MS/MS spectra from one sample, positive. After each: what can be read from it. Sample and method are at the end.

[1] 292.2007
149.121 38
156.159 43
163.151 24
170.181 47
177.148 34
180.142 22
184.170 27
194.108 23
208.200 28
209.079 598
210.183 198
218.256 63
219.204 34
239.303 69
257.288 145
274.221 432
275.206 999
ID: Ion formula probably C16H26N3O2+. A better scan would help confirm this. Much of the strong signal is not assigned to this ion. It comes off at 8.2 min.

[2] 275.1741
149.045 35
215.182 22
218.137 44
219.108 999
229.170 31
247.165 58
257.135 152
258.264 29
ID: Ion formula probably C16H23N2O2+. A better scan would help confirm this. Much of the strong signal is not assigned to this ion. It comes off at 8.2 min.

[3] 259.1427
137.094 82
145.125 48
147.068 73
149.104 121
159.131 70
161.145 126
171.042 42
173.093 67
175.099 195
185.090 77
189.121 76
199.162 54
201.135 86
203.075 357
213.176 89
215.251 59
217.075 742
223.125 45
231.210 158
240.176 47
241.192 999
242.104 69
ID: Composition C15H19N2O2+; not identified further. A better scan would help confirm this. Much of the strong signal is not assigned to this ion. It comes off at 8.3 min.

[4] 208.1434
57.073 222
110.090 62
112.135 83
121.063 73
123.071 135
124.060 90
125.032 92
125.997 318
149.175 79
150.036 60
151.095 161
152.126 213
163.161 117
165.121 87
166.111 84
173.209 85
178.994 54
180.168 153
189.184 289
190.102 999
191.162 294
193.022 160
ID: Composition C11H18N3O+; not identified further. A better scan would help confirm this. Much of the strong signal is not assigned to this ion. It comes off at 8.3 min.

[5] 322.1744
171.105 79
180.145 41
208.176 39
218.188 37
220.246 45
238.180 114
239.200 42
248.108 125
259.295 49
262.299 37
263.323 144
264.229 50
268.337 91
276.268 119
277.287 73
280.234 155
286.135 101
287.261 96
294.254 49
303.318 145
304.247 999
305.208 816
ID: Ion formula probably C16H24N3O4+. A better scan would help confirm this. Much of the strong signal is not assigned to this ion. It comes off at 8.5 min.

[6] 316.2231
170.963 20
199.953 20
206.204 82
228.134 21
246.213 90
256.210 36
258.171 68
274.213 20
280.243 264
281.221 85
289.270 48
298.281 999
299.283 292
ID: Composition C18H31NNaO2+; not identified further. This ion alone may not settle the call. Much of the strong signal is not assigned to this ion. It comes off at 8.6 min.

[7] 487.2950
319.109 192 C17H20O4P+ (loss of C12H24)
375.172 999 C21H28O4P+ (loss of C8H16)
431.234 157 C25H36O4P+ (loss of C4H8)
ID: Tentatively CC(C)(C)c1cc2c(c(C(C)(C)C)c1)OP(=O)(O)Oc1c(cc(C(C)(C)C)cc1C(C)(C)C)C2 (C29H43O4P, [M+H]+). Class: Organic phosphoric acids and derivatives. Estimated probability 0.54. It comes off at 8.6 min.
Chance of each structure for C29H43O4P [M+H]+: 54% CC(C)(C)c1cc2c(c(C(C)(C)C)c1)OP(=O)(O)Oc1c(cc(C(C)(C)C)cc1C(C)(C)C)C2 | 4% CC(C)(C)c1ccc2c(C(C)(C)C)c1Cc1c(C(C)(C)C)ccc(c1C(C)(C)C)OP(=O)(O)O2 | 4% COP1(=O)Oc2c(cc(C(C)(C)C)cc2C(C)(C)C)-c2cc(C(C)(C)C)cc(C(C)(C)C)c2O1 | 4% CC(C)(C)c1cc2c(c(C(C)(C)C)c1)Cc1c(cc(C(C)(C)C)cc1C(C)(C)C)OP(=O)(O)O2 | 34% something else

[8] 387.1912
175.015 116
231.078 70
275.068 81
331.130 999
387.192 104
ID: Mass differences fit C4H8 to 331.130. Tentative formulas, best first: C19H32O6P+ 0.55; C24H28NaO3+ 0.09. If C19H32O6P+: fragment formulas: 331.130 C15H24O6P+, 275.068 C11H16O6P+, 231.078 C10H16O4P+, 175.015 C6H8O4P+. It comes off at 8.6 min.

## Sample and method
Organism or sample type: Homo sapiens
Instrument: LTQ Orbitrap Velos
Treatment: MERS-CoV delta35 mutant infection
Time: 18 hours
Method: lipidomics, positive mode
Material: Calu-3 2B4 cells
Project: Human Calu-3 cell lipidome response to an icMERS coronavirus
